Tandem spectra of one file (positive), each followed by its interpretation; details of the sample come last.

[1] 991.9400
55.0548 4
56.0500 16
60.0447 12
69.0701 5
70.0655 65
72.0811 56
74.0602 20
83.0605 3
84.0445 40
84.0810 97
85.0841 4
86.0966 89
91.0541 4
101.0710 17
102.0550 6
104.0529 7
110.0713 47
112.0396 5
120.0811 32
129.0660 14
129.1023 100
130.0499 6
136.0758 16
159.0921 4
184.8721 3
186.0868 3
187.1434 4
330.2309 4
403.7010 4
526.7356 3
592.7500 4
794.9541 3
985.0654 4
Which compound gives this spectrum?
Small ions: 136.0758 C8H10NO+, 130.0499 C5H8NO3+, 129.1023 C6H13N2O+, 129.0660 C5H9N2O2+, 120.0811 C8H10N+, 112.0396 C5H6NO2+, 110.0713 C5H8N3+, 102.0550 C4H8NO2+, 101.0710 C4H9N2O+, 86.0966 C5H12N+, 84.0810 C5H10N+, 84.0445 C4H6NO+, 74.0602 C3H8NO+, 72.0811 C4H10N+, 70.0655 C4H8N+, 69.0701 C5H9+, 60.0447 C2H6NO+, 56.0500 C3H6N+. Commonly read as 136.0758 (tyrosine immonium), 120.0811 (phenylalanine immonium), 110.0713 (histidine immonium), though other structures fit. No formula scored well. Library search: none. RT = 263 s

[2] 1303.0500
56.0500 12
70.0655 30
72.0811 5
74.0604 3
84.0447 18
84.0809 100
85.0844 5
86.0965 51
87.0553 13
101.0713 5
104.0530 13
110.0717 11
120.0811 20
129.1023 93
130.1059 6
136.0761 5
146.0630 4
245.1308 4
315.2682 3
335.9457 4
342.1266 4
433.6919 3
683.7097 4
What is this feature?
Small ions: 136.0761 C8H10NO+, 129.1023 C6H13N2O+, 120.0811 C8H10N+, 101.0713 C4H9N2O+, 87.0553 C3H7N2O+, 86.0965 C5H12N+, 84.0809 C5H10N+, 84.0447 C4H6NO+, 70.0655 C4H8N+, 56.0500 C3H6N+. Commonly read as 120.0811 (phenylalanine immonium), 86.0965 (leucine or isoleucine immonium), 84.0809 (lysine or pipecolate immonium), though other structures fit. No formula scored well. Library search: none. RT = 241 s

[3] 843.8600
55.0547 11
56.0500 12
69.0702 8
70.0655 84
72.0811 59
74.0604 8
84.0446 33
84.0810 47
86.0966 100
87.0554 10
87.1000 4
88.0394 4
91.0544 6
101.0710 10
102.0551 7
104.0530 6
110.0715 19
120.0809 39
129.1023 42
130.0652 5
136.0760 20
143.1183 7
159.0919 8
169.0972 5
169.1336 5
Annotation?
Small ions: 159.0919 C10H11N2+, 143.1183 C7H15N2O+, 136.0760 C8H10NO+, 130.0652 C9H8N+, 129.1023 C6H13N2O+, 120.0809 C8H10N+, 110.0715 C5H8N3+, 102.0551 C4H8NO2+, 101.0710 C4H9N2O+, 91.0544 C7H7+, 87.0554 C3H7N2O+, 86.0966 C5H12N+, 84.0810 C5H10N+, 84.0446 C4H6NO+, 74.0604 C3H8NO+, 72.0811 C4H10N+, 70.0655 C4H8N+, 69.0702 C5H9+, 56.0500 C3H6N+, 55.0547 C4H7+. Commonly read as 136.0760 (tyrosine immonium), 120.0809 (phenylalanine immonium), 110.0715 (histidine immonium), though other structures fit. No formula scored well. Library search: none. RT = 278 s

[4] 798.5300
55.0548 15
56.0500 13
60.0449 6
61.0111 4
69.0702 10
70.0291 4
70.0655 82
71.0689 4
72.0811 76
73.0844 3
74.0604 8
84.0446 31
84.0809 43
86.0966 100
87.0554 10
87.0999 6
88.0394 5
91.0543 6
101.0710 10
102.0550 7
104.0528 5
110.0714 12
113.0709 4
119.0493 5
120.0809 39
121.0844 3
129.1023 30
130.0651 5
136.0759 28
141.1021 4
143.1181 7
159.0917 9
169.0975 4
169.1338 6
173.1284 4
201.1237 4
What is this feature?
Small ions: 169.1338 C9H17N2O+, 159.0917 C10H11N2+, 143.1181 C7H15N2O+, 136.0759 C8H10NO+, 129.1023 C6H13N2O+, 120.0809 C8H10N+, 110.0714 C5H8N3+, 102.0550 C4H8NO2+, 101.0710 C4H9N2O+, 91.0543 C7H7+, 87.0554 C3H7N2O+, 86.0966 C5H12N+, 84.0809 C5H10N+, 84.0446 C4H6NO+, 74.0604 C3H8NO+, 72.0811 C4H10N+, 70.0655 C4H8N+, 69.0702 C5H9+, 60.0449 C2H6NO+, 56.0500 C3H6N+, 55.0548 C4H7+. Commonly read as 136.0759 (tyrosine immonium), 120.0809 (phenylalanine immonium), 86.0966 (leucine or isoleucine immonium), though other structures fit. No formula scored well. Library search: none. RT = 279 s

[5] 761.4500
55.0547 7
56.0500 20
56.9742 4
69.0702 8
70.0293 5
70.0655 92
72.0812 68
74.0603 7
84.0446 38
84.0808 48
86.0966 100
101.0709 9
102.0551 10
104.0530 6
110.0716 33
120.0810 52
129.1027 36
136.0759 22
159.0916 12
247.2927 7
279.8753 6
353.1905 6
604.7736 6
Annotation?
Small ions: 159.0916 C10H11N2+, 136.0759 C8H10NO+, 129.1027 C6H13N2O+, 120.0810 C8H10N+, 110.0716 C5H8N3+, 102.0551 C4H8NO2+, 101.0709 C4H9N2O+, 86.0966 C5H12N+, 84.0808 C5H10N+, 84.0446 C4H6NO+, 74.0603 C3H8NO+, 72.0812 C4H10N+, 70.0655 C4H8N+, 69.0702 C5H9+, 56.0500 C3H6N+, 55.0547 C4H7+. Commonly read as 136.0759 (tyrosine immonium), 120.0810 (phenylalanine immonium), 110.0716 (histidine immonium), though other structures fit. No formula scored well. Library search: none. RT = 290 s

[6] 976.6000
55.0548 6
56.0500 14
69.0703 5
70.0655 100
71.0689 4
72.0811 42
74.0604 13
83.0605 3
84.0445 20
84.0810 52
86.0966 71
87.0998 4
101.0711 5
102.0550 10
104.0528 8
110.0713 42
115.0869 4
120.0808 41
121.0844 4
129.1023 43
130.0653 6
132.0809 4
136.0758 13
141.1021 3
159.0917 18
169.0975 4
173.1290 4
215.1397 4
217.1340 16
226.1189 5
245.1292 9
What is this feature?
Small ions: 159.0917 C10H11N2+, 136.0758 C8H10NO+, 130.0653 C9H8N+, 129.1023 C6H13N2O+, 120.0808 C8H10N+, 110.0713 C5H8N3+, 102.0550 C4H8NO2+, 101.0711 C4H9N2O+, 86.0966 C5H12N+, 84.0810 C5H10N+, 84.0445 C4H6NO+, 74.0604 C3H8NO+, 72.0811 C4H10N+, 70.0655 C4H8N+, 56.0500 C3H6N+, 55.0548 C4H7+. Commonly read as 159.0917 (tryptophan immonium), 120.0808 (phenylalanine immonium), 110.0713 (histidine immonium), though other structures fit. No formula scored well. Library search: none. RT = 266 s

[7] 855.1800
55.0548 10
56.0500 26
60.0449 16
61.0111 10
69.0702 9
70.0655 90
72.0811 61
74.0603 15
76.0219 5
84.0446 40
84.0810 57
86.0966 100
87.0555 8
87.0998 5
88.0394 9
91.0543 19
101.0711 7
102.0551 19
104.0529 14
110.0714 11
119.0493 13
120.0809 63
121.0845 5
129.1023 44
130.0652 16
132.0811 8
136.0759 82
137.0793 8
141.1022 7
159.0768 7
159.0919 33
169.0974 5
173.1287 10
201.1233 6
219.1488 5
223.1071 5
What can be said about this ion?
Small ions: 173.1287 C8H17N2O2+, 159.0919 C10H11N2+, 159.0768 C6H11N2O3+, 141.1022 C7H13N2O+, 136.0759 C8H10NO+, 132.0811 C9H10N+, 130.0652 C9H8N+, 129.1023 C6H13N2O+, 120.0809 C8H10N+, 110.0714 C5H8N3+, 102.0551 C4H8NO2+, 101.0711 C4H9N2O+, 91.0543 C7H7+, 88.0394 C3H6NO2+, 87.0555 C3H7N2O+, 86.0966 C5H12N+, 84.0810 C5H10N+, 84.0446 C4H6NO+, 74.0603 C3H8NO+, 72.0811 C4H10N+, 70.0655 C4H8N+, 69.0702 C5H9+, 60.0449 C2H6NO+, 56.0500 C3H6N+, 55.0548 C4H7+. Commonly read as 159.0919 (tryptophan immonium), 136.0759 (tyrosine immonium), 130.0652 (indole methylene), though other structures fit. No formula scored well. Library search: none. RT = 286 s

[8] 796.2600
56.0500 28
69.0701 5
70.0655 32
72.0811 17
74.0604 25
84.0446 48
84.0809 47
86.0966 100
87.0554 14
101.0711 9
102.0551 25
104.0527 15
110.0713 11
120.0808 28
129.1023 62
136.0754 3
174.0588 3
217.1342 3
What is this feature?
Small ions: 129.1023 C6H13N2O+, 120.0808 C8H10N+, 110.0713 C5H8N3+, 102.0551 C4H8NO2+, 101.0711 C4H9N2O+, 87.0554 C3H7N2O+, 86.0966 C5H12N+, 84.0809 C5H10N+, 84.0446 C4H6NO+, 74.0604 C3H8NO+, 72.0811 C4H10N+, 70.0655 C4H8N+, 56.0500 C3H6N+. Commonly read as 120.0808 (phenylalanine immonium), 86.0966 (leucine or isoleucine immonium), 84.0809 (lysine or pipecolate immonium), though other structures fit. No formula scored well. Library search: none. RT = 262 s

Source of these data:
Organism: Mus musculus
Instrument: Q Exactive
Extract: methanol-water (1:1)
Method: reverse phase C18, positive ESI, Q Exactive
Dataset: ABX 3D Mouse Plates 1-16
